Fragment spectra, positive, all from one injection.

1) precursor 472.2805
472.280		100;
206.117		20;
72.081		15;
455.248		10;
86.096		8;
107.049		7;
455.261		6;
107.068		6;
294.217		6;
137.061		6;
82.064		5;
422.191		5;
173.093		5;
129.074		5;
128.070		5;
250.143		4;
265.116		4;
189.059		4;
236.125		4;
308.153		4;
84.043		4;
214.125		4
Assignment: Low-mass fragments fit 107.049 C7H7O+, 72.081 C4H10N+.

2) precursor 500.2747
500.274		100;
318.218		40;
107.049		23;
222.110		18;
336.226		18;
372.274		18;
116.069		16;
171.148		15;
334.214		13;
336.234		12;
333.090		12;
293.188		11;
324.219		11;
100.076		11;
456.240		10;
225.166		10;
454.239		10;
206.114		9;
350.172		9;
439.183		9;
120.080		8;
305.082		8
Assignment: Low-mass fragments fit 107.049 C7H7O+, 100.076 C5H10NO+.

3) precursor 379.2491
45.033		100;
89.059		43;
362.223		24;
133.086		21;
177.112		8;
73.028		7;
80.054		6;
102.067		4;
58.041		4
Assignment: Precursor loses NH3 to 362.223. Low-mass fragments fit 133.086 C6H13O3+, 89.059 C4H9O2+, 73.028 C3H5O2+, 45.033 C2H5O+.

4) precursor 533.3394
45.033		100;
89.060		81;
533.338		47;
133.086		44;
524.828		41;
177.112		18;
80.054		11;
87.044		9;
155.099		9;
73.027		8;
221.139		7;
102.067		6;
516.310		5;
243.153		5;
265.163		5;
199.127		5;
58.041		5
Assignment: Low-mass fragments fit 133.086 C6H13O3+, 89.060 C4H9O2+, 45.033 C2H5O+.

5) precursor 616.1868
181.050		100 = C9H9O4+;
209.081		34 = C11H13O4+;
581.153		18;
167.071		11 = C9H11O3+;
599.157		9;
616.188		6 = C26H34NO16+ precursor;
318.679		4;
85.029		4 = C4H5O2+;
177.056		4;
401.112		4;
153.054		4;
193.083		3;
355.098		3;
269.148		3;
422.263		3
Assignment: Likely formula C26H30O16 ([M+NH4]+, ion C26H34NO16+). Confidence 0.90.

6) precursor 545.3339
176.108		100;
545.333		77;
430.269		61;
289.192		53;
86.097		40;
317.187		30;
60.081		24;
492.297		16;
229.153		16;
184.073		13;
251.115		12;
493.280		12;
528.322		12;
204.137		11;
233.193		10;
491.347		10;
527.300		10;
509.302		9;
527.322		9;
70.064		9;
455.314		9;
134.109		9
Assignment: Low-mass fragments fit 86.097 C5H12N+, 60.081 C3H10N+.

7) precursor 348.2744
155.107		100 = C9H15O2+ (loss of C9H23NO3);
173.117		95 = C9H17O3+ (loss of C9H21NO2);
277.214		85;
171.101		76 = C9H15O3+ (loss of C9H23NO2);
195.137		66;
81.069		56 = C6H9+;
105.033		53 = C7H5O+;
132.076		49;
79.055		47 = C6H7+;
295.227		41 = C18H31O3+ (loss of 2 H2O + NH3);
83.084		38;
109.101		37 = C8H13+;
67.054		36 = C5H7+;
97.100		36;
115.075		34 = C6H11O2+;
91.054		34 = C7H7+;
59.049		33 = C3H7O+;
55.018		32 = C3H3O+;
139.111		32 = C9H15O+;
215.160		32;
120.088		30;
55.054		29 = C4H7+
Assignment: Ion formula probably C18H38NO5+. Class: Fatty Acyls. Confidence 0.83.

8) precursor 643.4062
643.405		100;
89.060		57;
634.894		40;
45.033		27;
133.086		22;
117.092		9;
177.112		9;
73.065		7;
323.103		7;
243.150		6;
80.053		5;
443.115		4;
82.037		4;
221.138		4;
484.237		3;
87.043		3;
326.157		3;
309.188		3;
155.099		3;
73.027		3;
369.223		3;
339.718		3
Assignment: Low-mass fragments fit 133.086 C6H13O3+, 89.060 C4H9O2+, 73.065 C4H9O+, 45.033 C2H5O+.

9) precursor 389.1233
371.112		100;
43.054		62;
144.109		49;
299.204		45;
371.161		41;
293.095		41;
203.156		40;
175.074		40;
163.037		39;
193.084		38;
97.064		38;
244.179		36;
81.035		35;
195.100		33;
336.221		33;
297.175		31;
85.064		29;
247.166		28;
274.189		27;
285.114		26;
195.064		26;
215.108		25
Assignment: Ion formula probably C20H21O8+.

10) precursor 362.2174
195.138		100 = C12H19O2+ (loss of C5H13NO5);
309.206		58;
135.117		49 = C10H15+;
73.028		44 = C3H5O2+;
291.194		40;
81.070		29 = C6H9+;
55.054		22 = C4H7+;
123.080		22 = C8H11O+;
109.064		18 = C7H9O+;
97.065		18 = C6H9O+;
155.105		18;
57.034		17 = C3H5O+;
137.097		16 = C9H13O+;
107.084		15;
133.101		15 = C10H13+;
93.070		14 = C7H9+;
67.054		13 = C5H7+;
211.134		13 = C12H19O3+ (loss of C5H13NO4);
115.075		13 = C6H11O2+;
211.131		12;
69.069		11 = C5H9+;
45.034		11 = C2H5O+
Assignment: Likely formula C17H28O7 ([M+NH4]+, ion C17H32NO7+). Confidence 0.85.

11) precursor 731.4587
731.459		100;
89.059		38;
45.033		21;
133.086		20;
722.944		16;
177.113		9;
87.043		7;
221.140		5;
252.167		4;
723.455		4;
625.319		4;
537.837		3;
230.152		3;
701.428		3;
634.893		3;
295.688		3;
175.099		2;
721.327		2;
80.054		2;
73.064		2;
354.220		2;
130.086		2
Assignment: Low-mass fragments fit 133.086 C6H13O3+, 130.086 C6H12NO2+, 89.059 C4H9O2+, 45.033 C2H5O+.

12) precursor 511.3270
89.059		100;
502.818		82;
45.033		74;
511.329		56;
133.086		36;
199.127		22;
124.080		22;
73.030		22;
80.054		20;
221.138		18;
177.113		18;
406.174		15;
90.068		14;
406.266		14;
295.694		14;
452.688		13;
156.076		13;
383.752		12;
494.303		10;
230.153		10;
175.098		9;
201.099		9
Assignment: Low-mass fragments fit 133.086 C6H13O3+.

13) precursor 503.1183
255.065		100 = C15H11O4+;
503.117		25 = C24H23O12+ precursor;
259.149		10 = C20H19+;
486.265		8;
148.084		8;
486.194		6;
410.224		6;
262.112		5;
234.149		5;
485.304		5;
467.149		4;
144.105		4;
209.085		4;
130.053		4;
349.206		4;
273.182		4;
135.081		3;
450.214		3;
205.048		3
Assignment: [M+H]+ of C24H22O12; a weak lead is Malonyldaidzin, O=C(O)CC(=O)OCC1OC(Oc2ccc3c(=O)c(-c4ccc(O)cc4)coc3c2)C(O)C(O)C1O or something close to it. Confidence 0.50.

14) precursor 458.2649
458.266		100 = C25H36N3O5+ precursor;
206.117		42 = C12H16NO2+;
441.235		14;
107.049		10 = C7H7O+;
123.045		9 = C7H7O2+;
84.081		8 = C5H10N+;
222.113		6 = C12H16NO3+;
200.093		6;
85.028		6 = C4H5O2+;
100.076		6 = C5H10NO+;
236.127		5;
137.059		5 = C8H9O2+;
70.066		4 = C4H8N+;
98.058		4;
72.079		4;
440.129		4;
85.084		4;
73.040		4 = C2H5N2O+;
414.165		3;
161.098		3;
441.244		3;
221.126		3
Assignment: Ion formula probably C25H36N3O5+. Confidence 0.52.

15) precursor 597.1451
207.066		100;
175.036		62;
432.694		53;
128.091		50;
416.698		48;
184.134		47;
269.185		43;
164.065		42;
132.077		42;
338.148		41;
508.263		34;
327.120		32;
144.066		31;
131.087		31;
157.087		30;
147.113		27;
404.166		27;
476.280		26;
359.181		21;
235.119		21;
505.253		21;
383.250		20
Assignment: Low-mass fragments fit 147.113 C6H15N2O2+.

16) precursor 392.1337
357.097		100 = C19H17O7+ (loss of H2O + NH3);
203.070		16 = C12H11O3+ (loss of C7H11NO5);
269.082		14 = C16H13O4+ (loss of C3H9NO4);
375.109		11;
321.243		10;
314.084		9;
149.059		7 = C9H9O2+;
297.075		7 = C17H13O5+ (loss of C2H9NO3);
163.038		7 = C9H7O3+;
95.051		6;
195.063		5;
303.233		5;
93.034		4 = C6H5O+;
357.193		4;
43.054		4 = C3H7+;
85.065		4 = C5H9O+;
105.070		4;
243.115		4;
164.037		4;
107.048		4;
113.062		4;
161.060		4
Assignment: Ion formula probably C19H22NO8+. Confidence 0.81.

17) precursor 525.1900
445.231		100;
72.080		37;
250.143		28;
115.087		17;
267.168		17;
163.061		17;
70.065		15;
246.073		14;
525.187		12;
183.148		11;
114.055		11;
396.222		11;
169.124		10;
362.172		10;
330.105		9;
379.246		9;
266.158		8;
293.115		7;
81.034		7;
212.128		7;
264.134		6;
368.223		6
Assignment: Low-mass fragments fit 115.087 C5H11N2O+, 114.055 C5H8NO2+, 70.065 C4H8N+.

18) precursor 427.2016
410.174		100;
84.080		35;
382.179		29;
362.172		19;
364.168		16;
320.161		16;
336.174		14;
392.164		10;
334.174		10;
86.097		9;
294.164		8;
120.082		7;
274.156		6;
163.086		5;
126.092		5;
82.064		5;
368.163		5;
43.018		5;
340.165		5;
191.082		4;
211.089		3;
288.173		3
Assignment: Candidate ion formulas, none certain: C19H31N4O5S+ 0.14. Precursor loses NH3 to 410.174, H2O + NH3 to 392.164. Low-mass fragments fit 126.092 C7H12NO+, 86.097 C5H12N+, 84.080 C5H10N+.

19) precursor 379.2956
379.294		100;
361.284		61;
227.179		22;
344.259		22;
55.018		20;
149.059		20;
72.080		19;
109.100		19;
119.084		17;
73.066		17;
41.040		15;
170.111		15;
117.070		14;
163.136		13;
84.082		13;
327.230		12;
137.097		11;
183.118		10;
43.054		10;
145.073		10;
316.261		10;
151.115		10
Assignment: Ion formula probably C22H39N2O3+.

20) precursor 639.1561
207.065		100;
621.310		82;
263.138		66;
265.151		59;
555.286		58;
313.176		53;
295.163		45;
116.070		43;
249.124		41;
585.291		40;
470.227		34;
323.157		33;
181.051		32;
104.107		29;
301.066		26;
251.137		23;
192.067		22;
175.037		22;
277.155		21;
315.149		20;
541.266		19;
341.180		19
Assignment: Low-mass fragments fit 104.107 C5H14NO+.

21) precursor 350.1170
160.042		100 = C6H10NO2S+ (loss of C10H10N2O2);
114.037		42 = C5H8NS+;
191.081		10 = C10H11N2O2+ (loss of C6H9NO2S);
123.116		8 = C9H15+;
81.070		6 = C6H9+;
93.057		5;
146.058		5;
350.115		5 = C16H20N3O4S+ precursor;
177.102		5 = C10H13N2O+ (loss of C6H7NO3S);
44.021		4;
225.149		4;
193.086		4;
322.217		4;
87.027		4;
255.159		4;
308.161		4;
147.064		4;
178.118		3;
286.153		3;
221.125		3;
263.112		3
Assignment: [M+H]+ of C16H19N3O4S; a weak lead is Ampicillin, CC1(C)SC2C(NC(=O)C(N)c3ccccc3)C(=O)N2C1C(=O)O or something close to it. Confidence 0.58.
Structure candidates for C16H19N3O4S [M+H]+, most likely first: 0.58 Ampicillin, CC1(C)SC2C(NC(=O)C(N)c3ccccc3)C(=O)N2C1C(=O)O; 0.42 something else

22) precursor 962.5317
633.400		100 = C36H57O9+;
615.390		50 = C36H55O8+;
439.356		49;
945.507		34 = C47H77O19+ (loss of NH3);
783.452		34 = C41H67O14+ (loss of C6H13NO5);
765.444		28 = C41H65O13+ (loss of C6H15NO6);
135.119		18;
145.049		18 = C6H9O4+;
381.312		17;
421.348		16;
457.377		15;
173.128		13;
295.105		13 = C14H17NO6+•;
175.148		13 = C13H19+;
651.409		13 = C36H59O10+;
457.365		13;
97.028		13 = C5H5O2+;
747.427		13;
125.094		12;
159.028		11 = C6H7O5+;
318.094		11 = C13H18O9+•;
946.427		11
Assignment: Likely formula C47H76O19 ([M+NH4]+, ion C47H80NO19+). Confidence 0.98.
Structure candidates for C47H76O19 [M+NH4]+, most likely first: 0.19 Kudzusaponin SA2, CC1(C)CC2C3=CCC4C5(C)CCC(OC6OC(C(=O)O)C(O)C(O)C6OC6OC(CO)C(O)C(O)C6O)C(C)(CO)C5CCC4(C)C3(C)CCC2(C)C(OC2OCC(O)C(O)C2O)C1O; 0.81 something else
